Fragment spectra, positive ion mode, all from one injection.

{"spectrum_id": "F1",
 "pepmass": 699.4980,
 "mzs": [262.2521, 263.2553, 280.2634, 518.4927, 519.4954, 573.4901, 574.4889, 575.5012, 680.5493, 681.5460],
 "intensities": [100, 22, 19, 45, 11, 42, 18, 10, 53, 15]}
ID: Composition C39H72O8P+; not identified further. A better scan would help confirm this. Some main peaks are unassigned, so the spectrum may be mixed. Retention 11.8 min.

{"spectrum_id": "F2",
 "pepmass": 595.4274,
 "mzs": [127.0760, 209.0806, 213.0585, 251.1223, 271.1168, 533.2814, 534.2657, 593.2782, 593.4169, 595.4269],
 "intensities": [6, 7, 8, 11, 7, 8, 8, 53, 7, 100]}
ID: No formula scored well. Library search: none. Retention 13.5 min.

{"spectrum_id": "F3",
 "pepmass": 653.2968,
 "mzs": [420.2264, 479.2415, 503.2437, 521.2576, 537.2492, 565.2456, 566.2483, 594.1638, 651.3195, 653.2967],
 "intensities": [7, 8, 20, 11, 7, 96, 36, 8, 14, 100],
 "label": ["C25H30N3O3+", "", "C32H31N4O2+", "", "C32H33N4O4+", "C35H35NO6+•", "", "", "", "C37H41N4O7+ precursor"]}
ID: Tentative composition C37H41N4O7+. Another ion of the same compound would help confirm this. Confidence 0.83. Retention 10.3 min.

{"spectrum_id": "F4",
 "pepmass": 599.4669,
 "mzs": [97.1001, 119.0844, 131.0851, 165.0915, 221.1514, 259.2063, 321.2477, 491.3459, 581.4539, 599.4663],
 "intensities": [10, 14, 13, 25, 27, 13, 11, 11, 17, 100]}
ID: Tentative composition C38H63O5+. A better scan would help confirm this. Retention 10.7 min.

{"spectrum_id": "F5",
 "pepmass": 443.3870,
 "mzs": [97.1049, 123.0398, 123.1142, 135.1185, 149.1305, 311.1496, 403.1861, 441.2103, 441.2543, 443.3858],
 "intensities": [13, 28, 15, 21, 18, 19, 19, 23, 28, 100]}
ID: Tentative composition C30H51O2+. Some main peaks are unassigned, so the spectrum may be mixed. Retention 12.3 min.

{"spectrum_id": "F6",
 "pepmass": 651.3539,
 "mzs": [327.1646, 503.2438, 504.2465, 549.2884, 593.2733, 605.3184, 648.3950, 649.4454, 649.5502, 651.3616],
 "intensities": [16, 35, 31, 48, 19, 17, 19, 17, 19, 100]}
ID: No formula scored well. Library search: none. Retention 12.5 min.

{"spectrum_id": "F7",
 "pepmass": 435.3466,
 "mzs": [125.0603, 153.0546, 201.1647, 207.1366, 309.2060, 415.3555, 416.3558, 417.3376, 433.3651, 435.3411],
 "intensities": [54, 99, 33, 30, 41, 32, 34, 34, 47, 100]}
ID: Fragments with one fitting formula: 153.0546 C8H9O3+. No formula scored well. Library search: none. Retention 11.7 min.

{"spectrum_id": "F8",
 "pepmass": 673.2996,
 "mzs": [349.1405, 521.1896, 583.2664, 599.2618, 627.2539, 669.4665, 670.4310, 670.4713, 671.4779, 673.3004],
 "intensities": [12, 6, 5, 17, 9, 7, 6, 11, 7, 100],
 "label": ["", "C31H30NaO6+", "", "", "C36H36N4NaO5+", "", "", "", "", "C38H42N4NaO6+ precursor"]}
ID: Tentative composition C38H42N4NaO6+. Confidence 0.61. Retention 11.1 min.

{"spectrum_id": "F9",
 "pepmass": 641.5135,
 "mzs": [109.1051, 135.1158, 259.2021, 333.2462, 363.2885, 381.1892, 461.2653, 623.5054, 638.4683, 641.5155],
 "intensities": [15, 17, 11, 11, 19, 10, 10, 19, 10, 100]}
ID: Tentative composition C41H69O5+. Retention 11.7 min.

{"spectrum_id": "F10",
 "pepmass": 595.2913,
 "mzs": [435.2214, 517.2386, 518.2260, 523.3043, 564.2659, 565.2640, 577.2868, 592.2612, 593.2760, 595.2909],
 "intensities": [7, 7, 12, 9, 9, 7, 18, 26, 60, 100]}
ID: Tentative composition C35H39N4O5+. A better scan would help confirm this. Retention 10.5 min.

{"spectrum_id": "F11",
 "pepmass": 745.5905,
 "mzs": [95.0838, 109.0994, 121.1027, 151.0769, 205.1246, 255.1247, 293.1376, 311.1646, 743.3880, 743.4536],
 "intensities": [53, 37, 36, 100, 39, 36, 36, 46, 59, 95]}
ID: No formula scored well. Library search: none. Retention 13.9 min.

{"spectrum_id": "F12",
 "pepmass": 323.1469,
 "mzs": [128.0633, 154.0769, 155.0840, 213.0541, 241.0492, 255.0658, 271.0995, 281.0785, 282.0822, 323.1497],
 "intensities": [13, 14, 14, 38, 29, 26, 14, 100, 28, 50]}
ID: Fragments with one fitting formula: 155.0840 C12H11+. No formula scored well. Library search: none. Retention 15.0 min.

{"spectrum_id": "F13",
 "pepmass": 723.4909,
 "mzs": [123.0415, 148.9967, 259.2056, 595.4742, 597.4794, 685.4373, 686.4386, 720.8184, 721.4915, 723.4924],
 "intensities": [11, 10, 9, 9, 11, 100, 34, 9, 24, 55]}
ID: Tentative composition C39H73NaO8P+. A better scan would help confirm this. Some main peaks are unassigned, so the spectrum may be mixed. Retention 14.0 min.

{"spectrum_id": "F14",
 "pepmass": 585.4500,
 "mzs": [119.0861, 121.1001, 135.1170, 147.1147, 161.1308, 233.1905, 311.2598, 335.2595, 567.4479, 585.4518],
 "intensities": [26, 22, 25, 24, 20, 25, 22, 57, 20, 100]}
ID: Tentative composition C37H61O5+. Retention 11.4 min.

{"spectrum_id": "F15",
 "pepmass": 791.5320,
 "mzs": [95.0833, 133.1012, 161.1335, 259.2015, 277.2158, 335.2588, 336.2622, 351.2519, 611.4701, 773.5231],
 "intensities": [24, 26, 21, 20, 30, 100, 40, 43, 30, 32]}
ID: Tentative composition C45H75O11+. A better scan would help confirm this. Retention 10.9 min.

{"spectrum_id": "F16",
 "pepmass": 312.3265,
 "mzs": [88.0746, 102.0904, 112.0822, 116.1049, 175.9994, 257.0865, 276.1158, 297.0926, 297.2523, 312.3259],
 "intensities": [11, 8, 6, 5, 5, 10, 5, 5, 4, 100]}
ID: Tentative composition C20H42NO+. Retention 11.2 min.

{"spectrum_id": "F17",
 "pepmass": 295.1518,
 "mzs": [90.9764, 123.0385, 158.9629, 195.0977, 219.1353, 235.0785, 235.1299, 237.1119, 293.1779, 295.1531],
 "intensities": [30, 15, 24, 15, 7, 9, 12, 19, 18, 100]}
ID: Neutral losses: C2H4O2 to 235.1299. No formula scored well. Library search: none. Retention 14.3 min.

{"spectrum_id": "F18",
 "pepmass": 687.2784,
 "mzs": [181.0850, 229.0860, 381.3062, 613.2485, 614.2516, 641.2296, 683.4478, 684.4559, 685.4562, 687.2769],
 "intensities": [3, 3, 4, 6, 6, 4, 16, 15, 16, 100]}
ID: Tentative composition C38H40N4NaO7+. Another ion of the same compound would help confirm this. Retention 10.3 min.

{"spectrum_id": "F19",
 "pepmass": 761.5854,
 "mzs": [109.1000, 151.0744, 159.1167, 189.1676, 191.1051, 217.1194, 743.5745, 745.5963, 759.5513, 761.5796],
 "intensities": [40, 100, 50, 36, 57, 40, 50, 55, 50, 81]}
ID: Neutral losses: H2O to 743.5745. Fragments with one fitting formula: 159.1167 C12H15+, 109.1000 C8H13+. No formula scored well. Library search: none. Retention 12.7 min.

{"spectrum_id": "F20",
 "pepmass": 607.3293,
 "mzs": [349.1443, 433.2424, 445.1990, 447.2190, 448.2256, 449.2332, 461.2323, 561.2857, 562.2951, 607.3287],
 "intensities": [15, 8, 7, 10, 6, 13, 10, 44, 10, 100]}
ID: Neutral losses: C2H6O to 561.2857. No formula scored well. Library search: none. Retention 11.8 min.

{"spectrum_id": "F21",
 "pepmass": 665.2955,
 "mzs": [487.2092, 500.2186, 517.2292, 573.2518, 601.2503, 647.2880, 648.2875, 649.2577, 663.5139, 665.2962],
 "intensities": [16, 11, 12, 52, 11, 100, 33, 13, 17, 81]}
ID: Tentative composition C38H41N4O7+. A better scan would help confirm this. Retention 10.2 min.

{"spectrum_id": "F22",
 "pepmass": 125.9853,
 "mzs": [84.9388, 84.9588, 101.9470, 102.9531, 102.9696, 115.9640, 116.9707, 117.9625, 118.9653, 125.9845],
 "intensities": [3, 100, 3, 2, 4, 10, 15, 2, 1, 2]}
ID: Reads as inorganic or metal-containing ion. Confidence 0.80. Retention 14.7 min.

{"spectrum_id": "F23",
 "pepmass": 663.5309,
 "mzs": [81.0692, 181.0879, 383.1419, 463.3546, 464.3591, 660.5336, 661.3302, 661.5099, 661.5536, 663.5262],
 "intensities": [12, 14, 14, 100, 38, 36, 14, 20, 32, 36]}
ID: Tentative composition C42H72NaO4+. Retention 13.6 min.

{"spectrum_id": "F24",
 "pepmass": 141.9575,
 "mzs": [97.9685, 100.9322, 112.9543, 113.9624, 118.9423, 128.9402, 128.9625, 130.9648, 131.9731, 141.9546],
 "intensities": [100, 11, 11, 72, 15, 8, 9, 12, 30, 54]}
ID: Reads as inorganic or metal-containing ion. Confidence 0.80. Retention 14.7 min.

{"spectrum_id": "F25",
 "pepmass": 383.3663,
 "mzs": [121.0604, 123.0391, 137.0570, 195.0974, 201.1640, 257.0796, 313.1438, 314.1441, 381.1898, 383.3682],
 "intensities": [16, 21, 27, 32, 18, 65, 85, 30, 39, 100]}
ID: Tentative composition C28H47+. Another ion of the same compound would help confirm this. Some main peaks are unassigned, so the spectrum may be mixed. Retention 12.3 min.

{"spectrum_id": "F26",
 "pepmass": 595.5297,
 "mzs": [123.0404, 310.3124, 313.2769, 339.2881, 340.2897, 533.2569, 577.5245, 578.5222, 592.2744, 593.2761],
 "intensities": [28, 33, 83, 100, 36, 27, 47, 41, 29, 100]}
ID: Composition C37H71O5+; not identified further. Some main peaks are unassigned, so the spectrum may be mixed. Retention 13.0 min.

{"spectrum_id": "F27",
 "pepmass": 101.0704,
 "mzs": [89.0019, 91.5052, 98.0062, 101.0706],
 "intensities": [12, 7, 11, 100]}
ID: Tentative composition C4H9N2O+. A better scan would help confirm this. Retention 14.6 min.

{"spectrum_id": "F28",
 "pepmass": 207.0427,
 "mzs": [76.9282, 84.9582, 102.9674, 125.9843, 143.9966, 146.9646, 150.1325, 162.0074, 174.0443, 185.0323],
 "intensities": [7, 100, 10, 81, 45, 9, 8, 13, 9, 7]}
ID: Reads as inorganic or metal-containing ion. Confidence 0.65. Retention 14.8 min.

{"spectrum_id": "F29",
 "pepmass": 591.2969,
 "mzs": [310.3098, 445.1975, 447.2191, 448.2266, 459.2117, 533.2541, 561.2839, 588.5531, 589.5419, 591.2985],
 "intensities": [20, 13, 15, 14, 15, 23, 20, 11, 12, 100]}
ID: Neutral losses: CH2O to 561.2839. No formula scored well. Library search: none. Retention 13.8 min.

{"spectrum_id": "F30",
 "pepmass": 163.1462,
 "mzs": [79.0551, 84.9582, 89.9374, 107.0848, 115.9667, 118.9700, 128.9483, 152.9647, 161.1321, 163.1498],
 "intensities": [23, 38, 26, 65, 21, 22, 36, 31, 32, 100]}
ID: Fragments with one fitting formula: 161.1321 C12H17+, 107.0848 C8H11+. No formula scored well. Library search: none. Retention 15.0 min.

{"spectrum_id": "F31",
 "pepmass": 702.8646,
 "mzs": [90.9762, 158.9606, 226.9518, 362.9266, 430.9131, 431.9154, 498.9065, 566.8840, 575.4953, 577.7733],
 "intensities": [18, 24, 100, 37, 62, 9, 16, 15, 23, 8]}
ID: Probably not a sample metabolite as such: salt cluster ion, C10H6O16F6Na9+. A better scan would help confirm this. Confidence 0.89. Retention 14.6 min.

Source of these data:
Source: Citrus sinensis
Mass spectrometer: maXis 4G
Preparation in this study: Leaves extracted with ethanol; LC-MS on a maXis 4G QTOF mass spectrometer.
This injection: method: maXis 4G LC-MS; extract: ethanol; material: leaf
Data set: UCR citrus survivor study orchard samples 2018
